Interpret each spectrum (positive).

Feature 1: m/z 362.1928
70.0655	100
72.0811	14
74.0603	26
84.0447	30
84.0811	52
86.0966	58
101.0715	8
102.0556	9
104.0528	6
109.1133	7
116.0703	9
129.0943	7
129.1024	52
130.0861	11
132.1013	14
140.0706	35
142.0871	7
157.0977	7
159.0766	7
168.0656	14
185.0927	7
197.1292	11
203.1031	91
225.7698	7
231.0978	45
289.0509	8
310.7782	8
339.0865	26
Best ion formula, uncertain: C15H28N3O7+. It comes off at 1.1 min.
Assigned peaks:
m/z 231.0978 C9H15N2O5+ (C6H13NO2 lost)
m/z 203.1031 C8H15N2O4+ (C7H13NO3 lost)
m/z 197.1292 C10H17N2O2+ (C5H11NO5 lost)
m/z 185.0927 C8H13N2O3+ (C7H15NO4 lost)
m/z 168.0656 C8H10NO3+ (C7H18N2O4 lost)
m/z 159.0766 C6H11N2O3+
m/z 157.0977 C7H13N2O2+
m/z 142.0871 C7H12NO2+
m/z 140.0706 C7H10NO2+
m/z 132.1013 C6H14NO2+
m/z 130.0861 C6H12NO2+
m/z 129.1024 C6H13N2O+
m/z 116.0703 C5H10NO2+
m/z 102.0556 C4H8NO2+
m/z 101.0715 C4H9N2O+
m/z 86.0966 C5H12N+
m/z 84.0811 C5H10N+
m/z 84.0447 C4H6NO+
m/z 74.0603 C3H8NO+
m/z 72.0811 C4H10N+
m/z 70.0655 C4H8N+

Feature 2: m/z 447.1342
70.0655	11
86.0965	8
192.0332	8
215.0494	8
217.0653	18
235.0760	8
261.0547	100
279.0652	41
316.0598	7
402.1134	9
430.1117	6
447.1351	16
Fragments with one fitting formula: 86.0965 C5H12N+, 70.0655 C4H8N+. Formula candidates: C25H20FN2O5+ 0.17. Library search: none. It comes off at 0.8 min.

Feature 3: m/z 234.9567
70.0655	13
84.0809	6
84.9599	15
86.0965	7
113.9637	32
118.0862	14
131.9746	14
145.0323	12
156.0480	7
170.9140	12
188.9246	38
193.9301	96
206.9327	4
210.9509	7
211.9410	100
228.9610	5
Likely inorganic or metal-containing ion. It comes off at 0.8 min.

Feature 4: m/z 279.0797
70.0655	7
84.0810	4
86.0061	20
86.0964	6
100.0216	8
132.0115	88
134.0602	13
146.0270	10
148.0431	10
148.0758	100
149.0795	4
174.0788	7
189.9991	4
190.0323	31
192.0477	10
[M+H]+ of C13H14N2O3S; best candidate, uncertain: O=C(O)C1CSC(Cc2c[nH]c3ccc(O)cc23)N1. It comes off at 0.9 min.
Assigned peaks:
m/z 192.0477 C10H10NOS+ (C3H5NO2 lost)
m/z 190.0323 C10H8NOS+ (C3H7NO2 lost)
m/z 148.0758 C9H10NO+ (C4H5NO2S lost)
m/z 148.0431 C5H10NO2S+ (C8H5NO lost)
m/z 146.0270 C5H8NO2S+ (C8H7NO lost)
m/z 134.0602 C8H8NO+ (C5H7NO2S lost)
m/z 132.0115 C4H6NO2S+ (C9H9NO lost)
m/z 100.0216 C4H6NS+ (C9H9NO3 lost)
m/z 86.0061 C3H4NS+ (C10H11NO3 lost)
m/z 84.0810 C5H10N+ (C8H5NO3S lost)
m/z 70.0655 C4H8N+
Possible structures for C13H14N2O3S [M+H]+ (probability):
O=C(O)C1CSC(Cc2c[nH]c3ccc(O)cc23)N1 0.66
none of these 0.34

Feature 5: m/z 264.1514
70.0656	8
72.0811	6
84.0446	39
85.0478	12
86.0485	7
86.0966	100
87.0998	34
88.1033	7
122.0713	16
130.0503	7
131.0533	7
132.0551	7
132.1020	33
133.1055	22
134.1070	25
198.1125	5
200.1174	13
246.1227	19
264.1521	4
Fragments with one fitting formula: 132.0551 C7H6N3+, 122.0713 C6H8N3+, 86.0966 C5H12N+, 72.0811 C4H10N+, 70.0656 C4H8N+. Formula: undetermined. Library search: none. It comes off at 1.0 min.

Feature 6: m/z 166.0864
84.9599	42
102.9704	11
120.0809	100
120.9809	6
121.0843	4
[M+H]+ of C9H11NO2; best candidate, uncertain: Phenylalanine, NC(Cc1ccccc1)C(=O)O. It comes off at 1.1 min.
Assigned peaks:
m/z 120.0809 C8H10N+ (CH2O2 lost)
Possible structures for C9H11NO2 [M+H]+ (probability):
Phenylalanine, NC(Cc1ccccc1)C(=O)O 0.61
none of these 0.39

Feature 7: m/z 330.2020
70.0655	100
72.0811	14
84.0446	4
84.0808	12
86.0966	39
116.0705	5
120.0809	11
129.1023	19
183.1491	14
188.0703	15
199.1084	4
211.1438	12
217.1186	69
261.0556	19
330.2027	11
[M+H]+ of C15H27N3O5; a weak lead is Ile-Pro-Thr, CCC(C)C(N)C(=O)N1CCCC1C(=O)NC(C(=O)O)C(C)O or something close to it. Class: Carboxylic acids and derivatives. It comes off at 0.9 min.
Assigned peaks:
m/z 330.2027 C15H28N3O5+ (precursor)
m/z 217.1186 C9H17N2O4+ (C6H11NO lost)
m/z 211.1438 C11H19N2O2+ (C4H9NO3 lost)
m/z 199.1084 C9H15N2O3+ (C6H13NO2 lost)
m/z 183.1491 C10H19N2O+ (C5H9NO4 lost)
m/z 129.1023 C6H13N2O+
m/z 120.0809 C8H10N+
m/z 116.0705 C5H10NO2+
m/z 86.0966 C5H12N+
m/z 84.0808 C5H10N+
m/z 84.0446 C4H6NO+
m/z 72.0811 C4H10N+
m/z 70.0655 C4H8N+
Possible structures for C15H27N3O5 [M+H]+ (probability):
Ile-Pro-Thr, CCC(C)C(N)C(=O)N1CCCC1C(=O)NC(C(=O)O)C(C)O 0.59
Leu-Pro-Thr, CC(C)CC(N)C(=O)N1CCCC1C(=O)NC(C(=O)O)C(C)O 0.12
none of these 0.29

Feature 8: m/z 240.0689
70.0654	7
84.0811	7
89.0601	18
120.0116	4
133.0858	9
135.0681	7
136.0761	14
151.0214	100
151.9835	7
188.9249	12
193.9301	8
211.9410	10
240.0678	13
C11H14NO3S+; most likely C11H13NO3S as [M+H]+. No structure assigned. Class: Carboxylic acids and derivatives. It comes off at 0.8 min.
Assigned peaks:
m/z 240.0678 C11H14NO3S+ (precursor)
m/z 151.0214 C8H7OS+ (C3H7NO2 lost)
m/z 136.0761 C8H10NO+ (C3H4O2S lost)
m/z 120.0116 C3H6NO2S+ (C8H8O lost)
m/z 84.0811 C5H10N+ (C6H4O3S lost)
m/z 70.0654 C4H8N+ (C7H6O3S lost)
Possible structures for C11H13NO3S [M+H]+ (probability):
O=C(O)C1CSC(Cc2ccc(O)cc2)N1 (in silico) 0.17
none of these 0.83

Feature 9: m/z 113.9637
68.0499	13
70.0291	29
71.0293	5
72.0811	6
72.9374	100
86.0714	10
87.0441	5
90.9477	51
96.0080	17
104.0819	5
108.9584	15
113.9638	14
Reads as iron adduct ion (FeC2H4NO+). It comes off at 1.0 min.

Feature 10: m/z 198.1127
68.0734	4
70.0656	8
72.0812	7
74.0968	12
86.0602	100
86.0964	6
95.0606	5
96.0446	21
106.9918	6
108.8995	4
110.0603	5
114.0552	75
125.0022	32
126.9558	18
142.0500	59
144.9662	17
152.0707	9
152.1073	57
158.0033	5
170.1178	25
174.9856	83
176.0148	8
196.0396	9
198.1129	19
Best ion formula, uncertain: C10H16NO3+. It comes off at 1.0 min.
Assigned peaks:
m/z 198.1129 C10H16NO3+ (precursor)
m/z 170.1178 C9H16NO2+ (CO lost)
m/z 152.1073 C9H14NO+ (CH2O2 lost)
m/z 152.0707 C8H10NO2+ (C2H6O lost)
m/z 142.0500 C6H8NO3+ (C4H8 lost)
m/z 114.0552 C5H8NO2+ (C5H8O lost)
m/z 110.0603 C6H8NO+ (C4H8O2 lost)
m/z 96.0446 C5H6NO+ (C5H10O2 lost)
m/z 86.0964 C5H12N+ (C5H4O3 lost)
m/z 86.0602 C4H8NO+ (C6H8O2 lost)
m/z 74.0968 C4H12N+ (C6H4O3 lost)
m/z 72.0812 C4H10N+ (C6H6O3 lost)
m/z 70.0656 C4H8N+ (C6H8O3 lost)

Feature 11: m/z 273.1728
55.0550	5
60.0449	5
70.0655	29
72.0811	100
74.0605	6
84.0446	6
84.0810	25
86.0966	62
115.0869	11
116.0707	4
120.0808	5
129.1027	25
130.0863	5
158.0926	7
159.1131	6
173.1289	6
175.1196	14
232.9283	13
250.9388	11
Fragments with one fitting formula: 129.1027 C6H13N2O+, 115.0869 C5H11N2O+, 86.0966 C5H12N+, 84.0810 C5H10N+, 84.0446 C4H6NO+, 74.0605 C3H8NO+, 72.0811 C4H10N+, 70.0655 C4H8N+, 60.0449 C2H6NO+. Formula: undetermined. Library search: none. It comes off at 0.9 min.

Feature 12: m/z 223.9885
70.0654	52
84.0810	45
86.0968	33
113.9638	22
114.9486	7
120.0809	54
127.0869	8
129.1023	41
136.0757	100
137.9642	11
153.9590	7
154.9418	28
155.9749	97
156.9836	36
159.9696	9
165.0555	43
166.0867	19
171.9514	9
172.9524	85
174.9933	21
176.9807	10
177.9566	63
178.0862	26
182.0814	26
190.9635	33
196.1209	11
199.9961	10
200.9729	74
Likely inorganic or metal-containing ion. It comes off at 1.0 min.

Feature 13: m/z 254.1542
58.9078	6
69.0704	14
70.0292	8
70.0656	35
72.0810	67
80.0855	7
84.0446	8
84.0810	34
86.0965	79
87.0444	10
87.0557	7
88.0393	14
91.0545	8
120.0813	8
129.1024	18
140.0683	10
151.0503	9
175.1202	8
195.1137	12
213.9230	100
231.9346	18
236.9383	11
Fragments with one fitting formula: 120.0813 C8H10N+, 91.0545 C7H7+, 86.0965 C5H12N+, 84.0810 C5H10N+, 84.0446 C4H6NO+, 72.0810 C4H10N+, 70.0656 C4H8N+, 70.0292 C3H4NO+, 69.0704 C5H9+. Formula: undetermined. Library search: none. It comes off at 1.1 min.

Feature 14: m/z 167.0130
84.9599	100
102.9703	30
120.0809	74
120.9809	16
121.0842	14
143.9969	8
Reads as calcium adduct ion (CaC5H7N2O2+). It comes off at 1.1 min.

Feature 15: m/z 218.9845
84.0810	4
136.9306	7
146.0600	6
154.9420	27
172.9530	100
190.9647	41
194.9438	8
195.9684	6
Likely inorganic or metal-containing ion. It comes off at 0.8 min.

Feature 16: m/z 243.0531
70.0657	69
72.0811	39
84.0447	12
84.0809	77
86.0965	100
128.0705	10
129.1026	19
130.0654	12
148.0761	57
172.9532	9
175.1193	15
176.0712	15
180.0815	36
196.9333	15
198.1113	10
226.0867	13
Best ion formula, uncertain: C11H12KN2O2+. This ion alone may not settle the call. It comes off at 0.8 min.

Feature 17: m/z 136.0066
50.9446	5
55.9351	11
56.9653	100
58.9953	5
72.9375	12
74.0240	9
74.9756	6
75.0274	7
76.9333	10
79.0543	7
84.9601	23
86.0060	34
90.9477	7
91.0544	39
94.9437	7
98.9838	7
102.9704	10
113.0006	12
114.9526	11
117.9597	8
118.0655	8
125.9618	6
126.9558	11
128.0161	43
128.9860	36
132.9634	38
Likely inorganic or metal-containing ion. It comes off at 1.1 min.

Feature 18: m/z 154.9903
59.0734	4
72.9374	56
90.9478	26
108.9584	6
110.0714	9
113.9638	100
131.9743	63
Likely inorganic or metal-containing ion. It comes off at 1.1 min.

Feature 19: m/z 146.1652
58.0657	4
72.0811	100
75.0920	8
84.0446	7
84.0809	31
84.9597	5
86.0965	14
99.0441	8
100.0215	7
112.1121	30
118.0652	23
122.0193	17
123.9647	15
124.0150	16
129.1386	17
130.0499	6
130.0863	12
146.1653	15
[M+H]+ of C7H19N3; best candidate, uncertain: spermidine, NCCCCNCCCN. It comes off at 1.0 min.
